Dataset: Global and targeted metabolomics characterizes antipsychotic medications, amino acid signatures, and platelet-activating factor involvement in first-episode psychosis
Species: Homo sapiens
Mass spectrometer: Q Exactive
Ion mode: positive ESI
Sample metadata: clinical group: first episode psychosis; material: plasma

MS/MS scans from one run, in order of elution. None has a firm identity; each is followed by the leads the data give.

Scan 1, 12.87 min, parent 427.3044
53.039:7[C4H5+] 57.070:78[C4H9+ from *C(C)(C)C] 85.028:21[C4H5O2+] 86.096:7 89.060:61 91.054:14[C7H7+] 93.070:8[C7H9+] 95.049:16[C6H7O+] 121.065:56[C8H9O+] 133.086:30 147.080:7[C10H11O+] 165.091:21[C10H13O2+] 184.073:23[C9H12O4+•] 209.117:6[C12H17O3+] 233.190:9[C16H25O+ from *CCOc1ccc(C(C)(C)CC(C)(C)C)cc1] 315.180:100[C16H27O6+ from *c1ccc(OCCOCCOCCOCCOCCO)cc1] 316.183:13 427.305:76[C24H43O6+ (precursor)]
-> Likely CC(C)(C)CC(C)(C)c1ccc(OCCOCCOCCOCCOCCO)cc1 (C24H42O6, [M+H]+). Likely class: Benzene and substituted derivatives.
Structure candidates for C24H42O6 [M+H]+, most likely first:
- CC(C)(C)CC(C)(C)c1ccc(OCCOCCOCCOCCOCCO)cc1, p=0.71
- none of these, p=0.29

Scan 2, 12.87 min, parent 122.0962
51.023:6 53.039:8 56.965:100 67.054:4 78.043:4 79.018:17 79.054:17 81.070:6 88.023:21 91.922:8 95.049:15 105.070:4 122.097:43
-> Best ion formula, uncertain: C8H12N+. The call may need more than this one scan. Much of the strong signal is not assigned to this ion.

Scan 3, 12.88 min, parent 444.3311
56.965:100 57.070:58[C4H9+] 71.952:6 89.060:54 91.054:9[C7H7+] 91.922:18 95.049:6[C6H7O+] 121.065:34[C8H9O+] 133.086:23 165.091:20[C10H13O2+] 233.190:6[C16H25O+] 315.180:15[C16H27O6+] 341.235:32 342.238:17 359.248:21 427.304:55[C24H43O6+ loss of NH3] 428.310:6 444.333:44[C24H46NO6+ (precursor)]
-> Ion formula C24H46NO6+; adduct and structure open.

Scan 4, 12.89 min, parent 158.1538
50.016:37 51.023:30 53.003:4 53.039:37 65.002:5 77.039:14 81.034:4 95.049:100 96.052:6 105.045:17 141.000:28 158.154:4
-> Unassigned.

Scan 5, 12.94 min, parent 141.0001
50.016:35[C4H2+•] 51.023:55[C4H3+ loss of C2H2O2S] 53.039:42[C4H5+ loss of C2O2S] 57.935:7 65.002:6[C4HO+ loss of C2H4OS] 72.937:8 74.096:5 77.038:16[C6H5+ loss of O2S] 95.049:100 96.052:9 105.045:20
-> Ion formula C6H5O2S+; adduct and structure open. Likely class: Benzene and substituted derivatives.

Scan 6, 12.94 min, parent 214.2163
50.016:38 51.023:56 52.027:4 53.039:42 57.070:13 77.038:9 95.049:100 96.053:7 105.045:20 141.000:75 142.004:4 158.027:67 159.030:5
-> Best ion formula, uncertain: C13H28NO+.

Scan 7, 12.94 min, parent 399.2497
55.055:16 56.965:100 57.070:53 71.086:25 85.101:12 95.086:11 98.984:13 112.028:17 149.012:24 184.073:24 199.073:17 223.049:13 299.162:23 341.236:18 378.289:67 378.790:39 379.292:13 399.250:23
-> Best ion formula, uncertain: C18H40O7P+. This scan alone may not settle the call. Much of the strong signal is not assigned to this ion.

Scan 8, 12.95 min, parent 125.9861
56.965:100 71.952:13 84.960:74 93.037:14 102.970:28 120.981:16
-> Reads as inorganic or metal-containing ion.

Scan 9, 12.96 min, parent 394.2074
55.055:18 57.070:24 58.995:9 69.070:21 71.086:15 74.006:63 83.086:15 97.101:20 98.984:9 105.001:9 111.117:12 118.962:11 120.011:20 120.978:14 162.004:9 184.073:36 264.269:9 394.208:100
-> Candidate ion formulas, none certain: C18H36NO4S2+ (92% of fragment height). If right, neutral C18H35NO4S2, [M+H]+. Under C18H36NO4S2+: fragment formulas: 162.004 C5H8NOS2+, 120.978 C3H5OS2+, 120.011 C3H6NO2S+, 118.962 C3H3OS2+, 111.117 C8H15+, 105.001 C3H5O2S+, 97.101 C7H13+, 83.086 C6H11+, 74.006 C2H4NS+, 71.086 C5H11+, 69.070 C5H9+, 58.995 C2H3S+, 57.070 C4H9+, 55.055 C4H7+.

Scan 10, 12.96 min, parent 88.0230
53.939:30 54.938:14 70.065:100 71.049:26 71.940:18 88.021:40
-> No annotation.

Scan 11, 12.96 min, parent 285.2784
55.054:30[C4H7+] 57.070:100[C4H9+] 58.074:4 60.068:5 69.070:12[C5H9+] 71.049:5[C4H7O+] 71.086:42[C5H11+] 81.070:12[C6H9+] 83.085:7[C6H11+] 85.101:31[C6H13+] 89.060:10 95.085:5[C7H11+] 97.101:7[C7H13+] 103.075:13[C5H11O2+] 190.800:5 212.148:6 251.038:6 285.278:72[C18H37O2+ (precursor)]
-> Tentatively stearic acid, CCCCCCCCCCCCCCCCCC(=O)O or a related isomer (C18H36O2, [M+H]+). Likely class: Fatty Acyls.
Structure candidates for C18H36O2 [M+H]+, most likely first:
- stearic acid, CCCCCCCCCCCCCCCCCC(=O)O, p=0.51
- ethyl hexadecanoate, CCCCCCCCCCCCCCCC(=O)OCC, p=0.06
- none of these, p=0.43

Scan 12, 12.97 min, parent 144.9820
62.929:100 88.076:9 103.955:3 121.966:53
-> Reads as inorganic or metal-containing ion.

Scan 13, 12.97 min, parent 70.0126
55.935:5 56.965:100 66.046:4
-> Reads as inorganic or metal-containing ion. This scan alone may not settle the call.

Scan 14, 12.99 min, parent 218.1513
50.016:52[C4H2+•] 51.019:13 51.023:85[C4H3+] 52.027:19 53.039:56[C4H5+] 54.042:7 77.038:6[C6H5+] 91.926:19 95.049:100[C6H7O+] 96.052:52 105.045:25 106.048:8 141.000:28 142.996:15 144.000:25 160.023:17 161.026:26 218.152:58[C12H21NNaO+ (precursor)]
-> C12H21NNaO+; most likely C12H21NO as [M+Na]+. No structure assigned. This ion alone may not settle the call.

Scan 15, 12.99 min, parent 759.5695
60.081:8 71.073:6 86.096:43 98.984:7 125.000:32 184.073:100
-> By mass alone: 86.096 C5H12N+, 60.081 C3H10N+.

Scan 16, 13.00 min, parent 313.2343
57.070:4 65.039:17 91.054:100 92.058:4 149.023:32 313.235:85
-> By mass alone: 91.054 C7H7+, 65.039 C5H5+. Candidate ion formulas, none certain: C16H34NaO4+ (75% of fragment height).

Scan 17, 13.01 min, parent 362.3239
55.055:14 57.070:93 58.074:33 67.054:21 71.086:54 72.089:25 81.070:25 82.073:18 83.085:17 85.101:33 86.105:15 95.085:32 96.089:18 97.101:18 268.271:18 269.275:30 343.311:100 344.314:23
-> By mass alone: 97.101 C7H13+, 95.085 C7H11+, 85.101 C6H13+, 83.085 C6H11+, 81.070 C6H9+, 71.086 C5H11+, 67.054 C5H7+, 57.070 C4H9+, 55.055 C4H7+.

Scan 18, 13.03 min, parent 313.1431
65.039:19[C5H5+] 91.054:100[C7H7+] 92.057:6 149.023:33[C8H5O3+] 150.027:3
-> [M+H]+ of C19H20O4; probably Benzyl butyl phthalate, CCCCOC(=O)c1ccccc1C(=O)OCc1ccccc1 or a near isomer. Likely class: Benzene and substituted derivatives.
Structure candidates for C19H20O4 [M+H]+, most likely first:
- Benzyl butyl phthalate, CCCCOC(=O)c1ccccc1C(=O)OCc1ccccc1, p=0.84
- none of these, p=0.16

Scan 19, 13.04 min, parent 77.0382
50.016:51[C4H2+•] 51.023:100[C4H3+ loss of C2H2] 53.003:5 53.039:8 77.039:18[C6H5+ (precursor)]
-> Best ion formula, uncertain: C6H5+.

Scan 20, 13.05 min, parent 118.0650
50.016:31[C4H2+•] 51.023:48[C4H3+ loss of C4H5N] 53.003:6 53.039:27[C4H5+ loss of C4H3N] 58.065:11 65.002:6 77.039:12[C6H5+ loss of C2H3N] 91.054:2[C7H7+ loss of HCN] 91.922:3 95.049:57 96.053:3 105.045:12 118.065:100[C8H8N+ (precursor)]
-> Ion formula C8H8N+; adduct and structure open.

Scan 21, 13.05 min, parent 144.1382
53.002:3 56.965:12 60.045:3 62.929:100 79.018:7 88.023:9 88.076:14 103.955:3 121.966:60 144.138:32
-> Ion formula C8H18NO+; adduct and structure open. This scan alone may not settle the call. Much of the strong signal is not assigned to this ion.

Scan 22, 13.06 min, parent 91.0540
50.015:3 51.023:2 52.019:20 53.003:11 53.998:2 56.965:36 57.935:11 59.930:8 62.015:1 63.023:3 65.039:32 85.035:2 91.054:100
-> Best ion formula, uncertain: C7H7+. The call may need more than this one scan.

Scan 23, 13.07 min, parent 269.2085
55.055:26[C4H7+] 57.070:85[C4H9+] 57.935:18 58.073:26 67.054:26[C5H7+] 68.058:13 69.070:16[C5H9+] 71.086:48[C5H11+] 72.089:18 81.070:37[C6H9+] 83.086:15[C6H11+] 85.101:25[C6H13+] 95.086:38[C7H11+] 96.089:19 97.101:14[C7H13+] 109.101:16[C8H13+] 190.001:14 269.209:100[C14H30NaO3+ (precursor)]
-> C14H30NaO3+; most likely C14H30O3 as [M+Na]+. No structure assigned.
Structure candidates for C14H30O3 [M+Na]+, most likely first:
- 2-(2-decoxyethoxy)ethanol, CCCCCCCCCCOCCOCCO, p=0.07
- 1-(trioxidanyl)tetradecane, CCCCCCCCCCCCCCOOO, p=0.04
- none of these, p=0.89

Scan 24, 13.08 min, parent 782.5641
55.055:20[C4H7+] 57.070:23[C4H9+] 67.054:15[C5H7+] 69.070:17[C5H9+] 71.073:22 71.086:5[C5H11+] 81.070:13[C6H9+] 83.086:5[C6H11+] 86.096:100[C5H12N+] 93.070:4[C7H9+] 95.085:17[C7H11+] 125.000:22 146.982:40[C2H5NaO4P+] 184.073:46 599.501:28 723.491:29[C39H73NaO8P+ loss of C3H9N] 724.494:4 782.563:81[C42H82NNaO8P+ (precursor)]
-> Best ion formula, uncertain: C42H82NNaO8P+. Likely class: Glycerophospholipids.

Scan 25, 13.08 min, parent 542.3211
60.081:11[C3H10N+] 67.054:4[C5H7+] 71.073:11 86.096:20[C5H12N+] 104.107:100[C5H14NO+] 105.110:3 146.982:15[C2H5NaO4P+] 337.273:3 483.248:31[C23H41NaO7P+ loss of C3H9N] 484.251:6 542.322:61[C26H50NNaO7P+ (precursor)]
-> C26H50NNaO7P+; most likely C26H50NO7P as [M+Na]+. No structure assigned. Likely class: Glycerophospholipids.
